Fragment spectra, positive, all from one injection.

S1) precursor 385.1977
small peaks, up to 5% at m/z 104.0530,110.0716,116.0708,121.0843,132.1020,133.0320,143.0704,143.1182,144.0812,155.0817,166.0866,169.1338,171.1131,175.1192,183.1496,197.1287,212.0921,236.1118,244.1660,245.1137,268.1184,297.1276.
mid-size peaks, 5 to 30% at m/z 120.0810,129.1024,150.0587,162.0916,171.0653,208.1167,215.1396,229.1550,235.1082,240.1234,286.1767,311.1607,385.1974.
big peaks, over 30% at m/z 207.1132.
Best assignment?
Best ion formula, uncertain: C18H29N2O7+. Retention 2.4 min.
Annotated peaks: 385.1974 precursor; 311.1607 C15H23N2O5+ (loss of C3H6O2); 240.1234 C12H18NO4+ (loss of C6H11NO3); 235.1082 C12H15N2O3+ (loss of C6H14O4); 229.1550 C11H21N2O3+ (loss of C7H8O4); 215.1396 C10H19N2O3+ (loss of C8H10O4); 207.1132 C11H15N2O2+ (loss of C7H14O5); 171.0653 C8H11O4+; 162.0916 C10H12NO+; 116.0708 C5H10NO2+

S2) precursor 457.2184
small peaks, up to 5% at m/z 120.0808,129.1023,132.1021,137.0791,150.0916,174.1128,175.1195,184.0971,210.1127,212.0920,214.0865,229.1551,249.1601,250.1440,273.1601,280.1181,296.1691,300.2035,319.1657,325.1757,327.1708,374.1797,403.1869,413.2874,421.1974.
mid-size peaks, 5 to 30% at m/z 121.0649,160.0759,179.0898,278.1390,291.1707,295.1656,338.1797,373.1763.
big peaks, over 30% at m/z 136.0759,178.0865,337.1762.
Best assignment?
C21H33N2O9+; most likely C21H32N2O9 as [M+H]+. No structure assigned. Retention 2.7 min.
Annotated peaks: 373.1763 C20H25N2O5+ (loss of CH8O4); 337.1762 C17H25N2O5+ (loss of C4H8O4); 319.1657 C17H23N2O4+ (loss of C4H10O5); 295.1656 C15H23N2O4+ (loss of C6H10O5); 291.1707 C16H23N2O3+ (loss of C5H10O6); 278.1390 C15H20NO4+ (loss of C6H13NO5); 178.0865 C10H12NO2+; 174.1128 C8H16NO3+; 160.0759 C10H10NO+; 136.0759 C8H10NO+; 121.0649 C8H9O+

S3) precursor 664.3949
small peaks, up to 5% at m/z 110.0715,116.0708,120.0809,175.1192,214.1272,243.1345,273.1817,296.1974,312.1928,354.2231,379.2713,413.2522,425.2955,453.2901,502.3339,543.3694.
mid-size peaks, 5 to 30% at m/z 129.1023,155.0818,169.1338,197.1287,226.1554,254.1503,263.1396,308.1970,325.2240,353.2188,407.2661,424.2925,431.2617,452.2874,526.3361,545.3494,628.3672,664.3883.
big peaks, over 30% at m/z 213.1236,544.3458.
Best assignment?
Small ions: 169.1338 C9H17N2O+, 155.0818 C7H11N2O2+. No formula scored well. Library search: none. Retention 2.6 min.

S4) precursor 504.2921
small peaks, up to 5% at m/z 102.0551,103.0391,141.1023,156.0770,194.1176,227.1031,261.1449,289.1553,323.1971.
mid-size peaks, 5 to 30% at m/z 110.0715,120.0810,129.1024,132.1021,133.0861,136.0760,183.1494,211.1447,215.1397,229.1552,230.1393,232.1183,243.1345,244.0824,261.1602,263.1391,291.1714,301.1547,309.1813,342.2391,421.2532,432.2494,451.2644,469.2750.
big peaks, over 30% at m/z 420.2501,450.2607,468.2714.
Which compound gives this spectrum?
Best ion formula, uncertain: C23H42N3O9+. The call may need more than this one scan. Retention 2.6 min.
Annotated peaks: 468.2714 C23H38N3O7+ (loss of 2 H2O); 450.2607 C23H36N3O6+ (loss of 3 H2O); 432.2494 C23H34N3O5+ (loss of H8O4); 420.2501 C22H34N3O5+ (loss of CH8O4); 342.2391 C17H32N3O4+ (loss of C6H10O5); 323.1971 C17H27N2O4+ (loss of C6H15NO5); 309.1813 C16H25N2O4+ (loss of C7H17NO5); 263.1391 C14H19N2O3+; 261.1602 C15H21N2O2+; 261.1449 C11H21N2O5+; 244.0824 C10H14NO6+; 243.1345 C11H19N2O4+; 232.1183 C10H18NO5+; 230.1393 C11H20NO4+; 229.1552 C11H21N2O3+; 227.1031 C10H15N2O4+; 215.1397 C10H19N2O3+; 211.1447 C11H19N2O2+; 183.1494 C10H19N2O+; 156.0770 C6H10N3O2+; 141.1023 C7H13N2O+; 136.0760 C8H10NO+; 133.0861 C6H13O3+; 132.1021 C6H14NO2+; 110.0715 C5H8N3+; 102.0551 C4H8NO2+

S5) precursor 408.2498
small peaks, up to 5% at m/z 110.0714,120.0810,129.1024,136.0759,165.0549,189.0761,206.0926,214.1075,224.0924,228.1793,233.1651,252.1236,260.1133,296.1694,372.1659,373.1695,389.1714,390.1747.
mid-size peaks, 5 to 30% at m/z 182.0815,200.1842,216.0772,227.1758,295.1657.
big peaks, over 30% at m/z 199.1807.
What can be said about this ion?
Tentatively Ile-Leu-Tyr, CCC(C)C(N)C(=O)NC(CC(C)C)C(=O)NC(Cc1ccc(O)cc1)C(=O)O or a related isomer (C21H33N3O5, [M+H]+). Class: Polypeptides. Retention 2.7 min.
Annotated peaks: 295.1657 C15H23N2O4+ (loss of C6H11NO); 227.1758 C12H23N2O2+ (loss of C9H11NO3); 216.0772 C11H10N3O2+ (loss of C10H24O3); 199.1807 C11H23N2O+; 182.0815 C9H12NO3+; 136.0759 C8H10NO+

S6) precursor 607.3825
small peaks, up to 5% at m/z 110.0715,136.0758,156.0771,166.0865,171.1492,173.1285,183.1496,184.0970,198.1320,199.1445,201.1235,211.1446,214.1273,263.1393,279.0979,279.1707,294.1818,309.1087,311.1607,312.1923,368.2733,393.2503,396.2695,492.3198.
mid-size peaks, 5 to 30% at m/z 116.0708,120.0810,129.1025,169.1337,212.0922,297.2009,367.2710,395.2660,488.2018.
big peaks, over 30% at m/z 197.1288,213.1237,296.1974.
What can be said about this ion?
Tentatively CC(C)C(NC(=O)C1CCCN1)C(=O)NC(C(=O)NC(C(=O)N1CCCC1C(=O)N1CCCC1C(=O)O)C(C)C)C(C)C or a related isomer (C30H50N6O7, [M+H]+). Class: Polypeptides. Retention 2.5 min.
Annotated peaks: 395.2660 C20H35N4O4+; 367.2710 C19H35N4O3+; 296.1974 C15H26N3O3+; 213.1237 C10H17N2O3+; 212.0922 C10H14NO4+; 197.1288 C10H17N2O2+; 169.1337 C9H17N2O+; 116.0708 C5H10NO2+
Candidates for C30H50N6O7 [M+H]+, with the chance of each: CC(C)C(NC(=O)C1CCCN1)C(=O)NC(C(=O)NC(C(=O)N1CCCC1C(=O)N1CCCC1C(=O)O)C(C)C)C(C)C (0.64); CC(C)C(N)C(=O)N1CCCC1C(=O)NC(C(=O)NC(C(=O)N1CCCC1C(=O)N1CCCC1C(=O)O)C(C)C)C(C)C (in silico) (0.04); other (0.32)

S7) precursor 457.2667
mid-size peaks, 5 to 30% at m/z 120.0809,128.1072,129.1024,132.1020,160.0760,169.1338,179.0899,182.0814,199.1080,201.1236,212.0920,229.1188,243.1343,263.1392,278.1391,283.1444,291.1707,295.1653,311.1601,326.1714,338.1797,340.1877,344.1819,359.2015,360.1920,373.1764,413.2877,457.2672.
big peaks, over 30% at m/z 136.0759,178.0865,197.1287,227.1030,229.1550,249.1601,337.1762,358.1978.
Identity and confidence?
C21H37N4O7+; most likely C21H36N4O7 as [M+H]+. No structure assigned. Retention 2.6 min.
Annotated peaks: 457.2672 precursor; 360.1920 C19H26N3O4+ (loss of C2H11NO3); 358.1978 C16H28N3O6+ (loss of C5H9NO); 344.1819 C15H26N3O6+ (loss of C6H11NO); 340.1877 C16H26N3O5+ (loss of C5H11NO2); 337.1762 C17H25N2O5+ (loss of C4H12N2O2); 326.1714 C15H24N3O5+ (loss of C6H13NO2); 311.1601 C15H23N2O5+ (loss of C6H14N2O2); 295.1653 C15H23N2O4+ (loss of C6H14N2O3); 291.1707 C16H23N2O3+ (loss of C5H14N2O4); 278.1391 C15H20NO4+ (loss of C6H17N3O3); 263.1392 C14H19N2O3+ (loss of C7H18N2O4); 249.1601 C14H21N2O2+; 243.1343 C11H19N2O4+; 229.1550 C11H21N2O3+; 229.1188 C10H17N2O4+; 227.1030 C10H15N2O4+; 212.0920 C10H14NO4+; 201.1236 C9H17N2O3+; 199.1080 C9H15N2O3+; 197.1287 C10H17N2O2+; 182.0814 C9H12NO3+; 178.0865 C10H12NO2+; 169.1338 C9H17N2O+; 160.0760 C10H10NO+; 136.0759 C8H10NO+; 132.1020 C6H14NO2+; 128.1072 C7H14NO+

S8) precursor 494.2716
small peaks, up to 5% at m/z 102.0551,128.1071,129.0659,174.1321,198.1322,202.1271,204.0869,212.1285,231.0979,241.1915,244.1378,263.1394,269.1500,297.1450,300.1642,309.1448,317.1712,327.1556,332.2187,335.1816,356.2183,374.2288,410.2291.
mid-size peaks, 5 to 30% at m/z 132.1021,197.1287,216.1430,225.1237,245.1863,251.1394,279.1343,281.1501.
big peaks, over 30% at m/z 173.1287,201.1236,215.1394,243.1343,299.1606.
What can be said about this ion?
C21H40N3O10+; most likely C21H39N3O10 as [M+H]+. No structure assigned. Retention 2.6 min.
Annotated peaks: 410.2291 C20H32N3O6+ (loss of CH8O4); 317.1712 C14H25N2O6+ (loss of C7H15NO4); 299.1606 C14H23N2O5+ (loss of C7H17NO5); 251.1394 C13H19N2O3+; 245.1863 C12H25N2O3+; 243.1343 C11H19N2O4+; 241.1915 C13H25N2O2+; 225.1237 C11H17N2O3+; 215.1394 C10H19N2O3+; 201.1236 C9H17N2O3+; 197.1287 C10H17N2O2+; 173.1287 C8H17N2O2+; 132.1021 C6H14NO2+

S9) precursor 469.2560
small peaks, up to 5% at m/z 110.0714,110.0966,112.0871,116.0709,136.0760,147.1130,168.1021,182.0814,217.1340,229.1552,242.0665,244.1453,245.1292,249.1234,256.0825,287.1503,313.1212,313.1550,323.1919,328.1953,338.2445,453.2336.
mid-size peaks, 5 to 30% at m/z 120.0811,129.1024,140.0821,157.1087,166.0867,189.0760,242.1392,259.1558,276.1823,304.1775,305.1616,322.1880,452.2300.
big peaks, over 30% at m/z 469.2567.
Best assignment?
Tentatively Arg-Phe-Phe, NC(N)=NCCCC(N)C(=O)NC(Cc1ccccc1)C(=O)NC(Cc1ccccc1)C(=O)O or a related isomer (C24H32N6O4, [M+H]+). Class: Polypeptides. Retention 2.6 min.
Annotated peaks: 469.2567 precursor; 452.2300 C24H30N5O4+ (loss of NH3); 322.1880 C15H24N5O3+ (loss of C9H9NO); 313.1550 C18H21N2O3+ (loss of C6H12N4O); 305.1616 C15H21N4O3+ (loss of C9H12N2O); 304.1775 C15H22N5O2+ (loss of C9H11NO2); 287.1503 C15H19N4O2+ (loss of C9H14N2O2); 276.1823 C14H22N5O+ (loss of C10H11NO3); 259.1558 C14H19N4O+; 256.0825 C12H10N5O2+; 249.1234 C13H17N2O3+; 245.1292 C14H17N2O2+; 244.1453 C14H18N3O+; 242.1392 C12H20NO4+; 242.0665 C11H8N5O2+; 229.1552 C11H21N2O3+; 217.1340 C13H17N2O+; 182.0814 C9H12NO3+; 168.1021 C9H14NO2+; 166.0867 C9H12NO2+; 157.1087 C6H13N4O+; 147.1130 C6H15N2O2+; 140.0821 C6H10N3O+; 136.0760 C8H10NO+; 116.0709 C5H10NO2+; 112.0871 C5H10N3+; 110.0966 C7H12N+; 110.0714 C5H8N3+
Candidates for C24H32N6O4 [M+H]+, with the chance of each: Arg-Phe-Phe, NC(N)=NCCCC(N)C(=O)NC(Cc1ccccc1)C(=O)NC(Cc1ccccc1)C(=O)O (0.39); Phe-Arg-Phe, NC(N)=NCCCC(NC(=O)C(N)Cc1ccccc1)C(=O)NC(Cc1ccccc1)C(=O)O (0.05); other (0.56)

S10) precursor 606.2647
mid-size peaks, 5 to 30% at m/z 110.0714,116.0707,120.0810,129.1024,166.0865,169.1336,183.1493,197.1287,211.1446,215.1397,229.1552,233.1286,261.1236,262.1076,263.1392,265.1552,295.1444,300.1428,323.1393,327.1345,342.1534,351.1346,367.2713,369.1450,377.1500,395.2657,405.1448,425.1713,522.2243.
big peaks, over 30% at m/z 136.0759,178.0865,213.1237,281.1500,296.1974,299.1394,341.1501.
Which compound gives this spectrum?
Small ions: 169.1336 C9H17N2O+, 136.0759 C8H10NO+, 116.0707 C5H10NO2+, 110.0714 C5H8N3+. Possible markers: 136.0759 (tyrosine immonium). No formula scored well. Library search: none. Retention 2.7 min.

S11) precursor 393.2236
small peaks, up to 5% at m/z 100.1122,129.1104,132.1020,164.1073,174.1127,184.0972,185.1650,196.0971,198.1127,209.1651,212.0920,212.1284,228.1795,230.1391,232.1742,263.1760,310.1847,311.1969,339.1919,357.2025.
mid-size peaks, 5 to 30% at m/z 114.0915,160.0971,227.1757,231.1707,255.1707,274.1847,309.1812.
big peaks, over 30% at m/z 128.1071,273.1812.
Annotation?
Best ion formula, uncertain: C17H33N2O8+. Retention 2.6 min.
Annotated peaks: 357.2025 C17H29N2O6+ (loss of 2 H2O); 309.1812 C16H25N2O4+ (loss of CH8O4); 273.1812 C13H25N2O4+ (loss of C4H8O4); 255.1707 C13H23N2O3+ (loss of C4H10O5); 231.1707 C11H23N2O3+ (loss of C6H10O5); 227.1757 C12H23N2O2+ (loss of C5H10O6); 160.0971 C7H14NO3+; 128.1071 C7H14NO+; 114.0915 C6H12NO+

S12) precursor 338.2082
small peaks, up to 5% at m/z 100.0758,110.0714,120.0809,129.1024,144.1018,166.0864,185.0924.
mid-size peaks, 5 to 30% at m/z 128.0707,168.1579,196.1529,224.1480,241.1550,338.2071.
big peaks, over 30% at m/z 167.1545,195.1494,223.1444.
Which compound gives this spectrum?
C17H28N3O4+; most likely C17H27N3O4 as [M+H]+. No structure assigned. Class: Carboxylic acids and derivatives. Retention 2.5 min.
Annotated peaks: 338.2071 precursor; 241.1550 C12H21N2O3+ (loss of C5H7NO); 223.1444 C12H19N2O2+ (loss of C5H9NO2); 195.1494 C11H19N2O+ (loss of C6H9NO3); 167.1545 C10H19N2+ (loss of C7H9NO4); 128.0707 C6H10NO2+

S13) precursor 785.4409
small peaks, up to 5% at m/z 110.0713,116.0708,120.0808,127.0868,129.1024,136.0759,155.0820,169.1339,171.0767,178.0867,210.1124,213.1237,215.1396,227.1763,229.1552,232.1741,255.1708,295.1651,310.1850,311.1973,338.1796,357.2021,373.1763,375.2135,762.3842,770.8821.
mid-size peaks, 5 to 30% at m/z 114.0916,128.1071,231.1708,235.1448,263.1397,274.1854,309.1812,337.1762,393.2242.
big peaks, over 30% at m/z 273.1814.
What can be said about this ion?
Small ions: 128.1071 C7H14NO+, 114.0916 C6H12NO+. No formula scored well. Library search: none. Retention 2.6 min.

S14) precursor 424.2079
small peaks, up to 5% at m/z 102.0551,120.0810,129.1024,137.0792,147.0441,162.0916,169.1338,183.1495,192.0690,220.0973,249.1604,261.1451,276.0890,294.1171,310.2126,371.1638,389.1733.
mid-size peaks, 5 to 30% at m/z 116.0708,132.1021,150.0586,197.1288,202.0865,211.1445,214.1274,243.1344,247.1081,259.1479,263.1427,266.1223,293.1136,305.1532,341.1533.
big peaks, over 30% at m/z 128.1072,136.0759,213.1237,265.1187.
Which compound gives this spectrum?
Tentatively Tyr-Leu-Glu, CC(C)CC(NC(=O)C(N)Cc1ccc(O)cc1)C(=O)NC(CCC(=O)O)C(=O)O or a related isomer (C20H29N3O7, [M+H]+). Retention 2.5 min.
Annotated peaks: 305.1532 C19H19N3O+•; 293.1136 C14H17N2O5+ (loss of C6H13NO2); 265.1187 C13H17N2O4+ (loss of C7H13NO3); 263.1427 C19H19O+ (loss of CH11N3O6); 247.1081 C13H15N2O3+ (loss of C7H15NO4); 243.1344 C11H19N2O4+ (loss of C9H11NO3); 213.1237 C10H17N2O3+; 211.1445 C11H19N2O2+; 202.0865 C12H12NO2+; 197.1288 C10H17N2O2+; 183.1495 C10H19N2O+; 136.0759 C8H10NO+; 132.1021 C6H14NO2+; 128.1072 C7H14NO+; 116.0708 C5H10NO2+

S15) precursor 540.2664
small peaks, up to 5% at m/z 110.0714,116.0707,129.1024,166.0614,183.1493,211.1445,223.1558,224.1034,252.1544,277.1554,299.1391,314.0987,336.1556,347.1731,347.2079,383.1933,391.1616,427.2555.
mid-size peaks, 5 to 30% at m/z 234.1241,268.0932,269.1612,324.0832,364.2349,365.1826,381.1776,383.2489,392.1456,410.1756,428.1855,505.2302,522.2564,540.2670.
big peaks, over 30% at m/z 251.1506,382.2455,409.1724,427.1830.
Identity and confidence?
Best ion formula, uncertain: C24H38N5O9+. Retention 2.7 min.
Annotated peaks: 540.2670 precursor; 522.2564 C24H36N5O8+ (loss of H2O); 505.2302 C24H33N4O8+ (loss of H2O + NH3); 427.1830 C18H27N4O8+ (loss of C6H11NO); 409.1724 C18H25N4O7+ (loss of C6H13NO2); 392.1456 C18H22N3O7+ (loss of C6H16N2O2); 381.1776 C17H25N4O6+ (loss of C7H13NO3); 365.1826 C17H25N4O5+ (loss of C7H13NO4); 364.2349 C18H30N5O3+ (loss of C6H8O6); 324.0832 C13H14N3O7+; 269.1612 C12H21N4O3+; 268.0932 C11H14N3O5+; 251.1506 C12H19N4O2+; 234.1241 C12H16N3O2+; 166.0614 C7H8N3O2+

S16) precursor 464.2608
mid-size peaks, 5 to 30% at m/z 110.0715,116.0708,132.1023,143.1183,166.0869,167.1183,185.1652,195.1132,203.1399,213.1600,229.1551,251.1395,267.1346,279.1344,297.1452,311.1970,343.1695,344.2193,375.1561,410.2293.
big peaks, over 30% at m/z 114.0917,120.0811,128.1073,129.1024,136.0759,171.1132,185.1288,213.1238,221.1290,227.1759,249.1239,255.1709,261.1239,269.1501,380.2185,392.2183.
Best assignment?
Best ion formula, uncertain: C20H38N3O9+. This ion alone may not settle the call. Retention 2.4 min.
Annotated peaks: 410.2293 C20H32N3O6+ (loss of 3 H2O); 392.2183 C20H30N3O5+ (loss of H8O4); 380.2185 C19H30N3O5+ (loss of CH8O4); 344.2193 C16H30N3O5+ (loss of C4H8O4); 311.1970 C16H27N2O4+ (loss of C4H11NO5); 269.1501 C13H21N2O4+ (loss of C7H17NO5); 255.1709 C13H23N2O3+; 251.1395 C13H19N2O3+; 249.1239 C13H17N2O3+; 229.1551 C11H21N2O3+; 227.1759 C12H23N2O2+; 221.1290 C12H17N2O2+; 213.1600 C11H21N2O2+; 213.1238 C10H17N2O3+; 203.1399 C9H19N2O3+; 195.1132 C10H15N2O2+; 185.1652 C10H21N2O+; 185.1288 C9H17N2O2+; 171.1132 C8H15N2O2+; 167.1183 C9H15N2O+; 166.0869 C9H12NO2+; 143.1183 C7H15N2O+; 136.0759 C8H10NO+; 132.1023 C6H14NO2+; 128.1073 C7H14NO+; 116.0708 C5H10NO2+; 114.0917 C6H12NO+; 110.0715 C5H8N3+

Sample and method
Species: Mitsuaria sp. PDC51
Mass spectrometer: Q Exactive
Study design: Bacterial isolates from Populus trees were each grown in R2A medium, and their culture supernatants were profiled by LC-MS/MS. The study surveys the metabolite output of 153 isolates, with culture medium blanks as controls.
This injection: medium: R2A; material: culture supernatant; strain: Mitsuaria sp. PDC51; extract: methanol-water (1:1); method: C18 reverse phase, positive mode, Q Exactive
Data set: Populus trees 153 microbial isolates
MassIVE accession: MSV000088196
